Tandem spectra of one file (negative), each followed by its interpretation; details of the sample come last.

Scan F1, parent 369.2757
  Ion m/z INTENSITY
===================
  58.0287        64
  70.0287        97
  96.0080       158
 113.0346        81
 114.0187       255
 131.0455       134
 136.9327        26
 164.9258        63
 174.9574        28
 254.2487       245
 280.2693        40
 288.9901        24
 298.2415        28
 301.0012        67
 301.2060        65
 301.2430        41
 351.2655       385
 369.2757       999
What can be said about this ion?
Not annotated. It comes off at 9.0 min. Collision energy 40.

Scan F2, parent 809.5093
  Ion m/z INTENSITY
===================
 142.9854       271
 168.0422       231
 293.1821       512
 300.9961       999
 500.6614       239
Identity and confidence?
Ion formula probably C41H76O13P-. What was isolated is the M+2 isotope of that ion. It comes off at 9.0 min. Collision energy 40.

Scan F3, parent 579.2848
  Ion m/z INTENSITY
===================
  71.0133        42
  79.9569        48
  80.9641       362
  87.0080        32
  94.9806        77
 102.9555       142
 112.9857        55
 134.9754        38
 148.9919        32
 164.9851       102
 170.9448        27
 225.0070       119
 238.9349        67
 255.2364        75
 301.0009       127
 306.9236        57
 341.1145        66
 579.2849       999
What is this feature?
Unknown. It comes off at 9.0 min. Collision energy 40.

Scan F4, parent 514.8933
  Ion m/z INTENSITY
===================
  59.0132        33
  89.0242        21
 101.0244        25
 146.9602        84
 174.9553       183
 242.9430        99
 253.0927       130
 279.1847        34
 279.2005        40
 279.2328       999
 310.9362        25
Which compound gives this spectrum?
Likely inorganic or metal-containing ion. This scan alone may not settle the call. Estimated probability 0.78. The spectrum may be mixed. It comes off at 9.1 min. Collision energy 40.

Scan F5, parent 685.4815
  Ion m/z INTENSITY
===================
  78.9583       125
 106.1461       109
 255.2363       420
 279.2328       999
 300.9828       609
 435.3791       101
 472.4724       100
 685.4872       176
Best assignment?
The ion is C38H70O8P-. It comes off at 9.1 min. Collision energy 40.

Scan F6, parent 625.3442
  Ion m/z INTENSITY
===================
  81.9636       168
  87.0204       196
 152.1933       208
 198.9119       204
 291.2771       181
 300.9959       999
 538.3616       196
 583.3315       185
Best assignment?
Mass differences fit C2H2O to 583.3315. Ion formula probably C29H53O14-. This scan alone may not settle the call. Much of the strong signal is not assigned to this ion. It comes off at 9.1 min. Collision energy 40.

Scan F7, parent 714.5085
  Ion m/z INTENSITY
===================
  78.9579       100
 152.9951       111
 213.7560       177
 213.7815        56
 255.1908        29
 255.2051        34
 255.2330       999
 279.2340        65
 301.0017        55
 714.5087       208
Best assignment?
The ion is C39H73NO8P-. This scan alone may not settle the call. It comes off at 9.1 min. Collision energy 40.

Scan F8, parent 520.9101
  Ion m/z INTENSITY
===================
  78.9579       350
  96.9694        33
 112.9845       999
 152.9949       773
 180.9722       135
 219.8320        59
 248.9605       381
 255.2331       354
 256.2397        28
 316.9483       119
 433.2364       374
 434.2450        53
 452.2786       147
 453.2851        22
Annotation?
Likely inorganic or metal-containing ion. Estimated probability 0.80. The spectrum may be mixed. It comes off at 9.1 min. Collision energy 40.

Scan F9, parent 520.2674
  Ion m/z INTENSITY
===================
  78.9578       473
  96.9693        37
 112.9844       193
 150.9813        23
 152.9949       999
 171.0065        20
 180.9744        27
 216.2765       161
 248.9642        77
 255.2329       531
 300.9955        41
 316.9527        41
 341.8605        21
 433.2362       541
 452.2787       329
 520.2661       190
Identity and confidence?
A weak lead: LPS 18:2, C24H44NO9P, [M-H]-. The spectrum may be mixed. It comes off at 9.1 min. Collision energy 40.

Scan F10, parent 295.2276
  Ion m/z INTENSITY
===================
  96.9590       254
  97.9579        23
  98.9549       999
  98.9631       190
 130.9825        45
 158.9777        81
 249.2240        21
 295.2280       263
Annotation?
Ion formula probably C18H31O3-. The call may need more than this one scan. The spectrum may be mixed. It comes off at 9.1 min. Collision energy 40.

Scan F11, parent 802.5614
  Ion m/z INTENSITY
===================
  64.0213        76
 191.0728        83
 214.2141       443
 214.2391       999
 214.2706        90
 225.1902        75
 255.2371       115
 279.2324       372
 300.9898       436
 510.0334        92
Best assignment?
The ion is C43H81NO10P-. Much of the strong signal is not assigned to this ion. It comes off at 9.1 min. Collision energy 40.

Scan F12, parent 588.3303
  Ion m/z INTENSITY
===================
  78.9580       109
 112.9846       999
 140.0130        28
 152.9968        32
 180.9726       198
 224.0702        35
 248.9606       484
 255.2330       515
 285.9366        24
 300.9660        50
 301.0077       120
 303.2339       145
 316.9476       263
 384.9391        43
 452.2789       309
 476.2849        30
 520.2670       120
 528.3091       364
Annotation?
Ion formula probably C29H51NO9P-. The call may need more than this one scan. The spectrum may be mixed. It comes off at 9.1 min. Collision energy 40.

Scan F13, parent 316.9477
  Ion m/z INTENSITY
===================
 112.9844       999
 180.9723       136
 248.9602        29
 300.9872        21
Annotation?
Probably not a sample metabolite as such: salt cluster ion, C5HO6F6Na2-. Estimated probability 0.95. It comes off at 9.1 min. Collision energy 40.

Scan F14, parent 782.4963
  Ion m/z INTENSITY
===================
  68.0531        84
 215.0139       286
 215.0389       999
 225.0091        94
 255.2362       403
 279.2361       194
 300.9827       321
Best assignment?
Ion formula probably C42H73NO10P-. This scan alone may not settle the call. It comes off at 9.1 min. Collision energy 40.

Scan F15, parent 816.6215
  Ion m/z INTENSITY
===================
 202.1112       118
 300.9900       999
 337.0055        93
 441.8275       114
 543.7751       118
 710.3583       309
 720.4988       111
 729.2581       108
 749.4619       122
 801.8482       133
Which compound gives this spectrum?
Ion formula probably C45H86NO11-. Another ion of the same compound would help confirm this. Much of the strong signal is not assigned to this ion. It comes off at 9.1 min. Collision energy 40.

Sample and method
Organism: Triticum aestivum
Acquired on: Thermo Q Exactive HF-X Orbitrap
Study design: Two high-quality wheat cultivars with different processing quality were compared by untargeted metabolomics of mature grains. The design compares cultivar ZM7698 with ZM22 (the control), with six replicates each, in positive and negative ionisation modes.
This injection: material: grain; strain: Zhoumai 22; extract: 80% methanol; method: negative polarity, C18; sample source: wheat grains
Data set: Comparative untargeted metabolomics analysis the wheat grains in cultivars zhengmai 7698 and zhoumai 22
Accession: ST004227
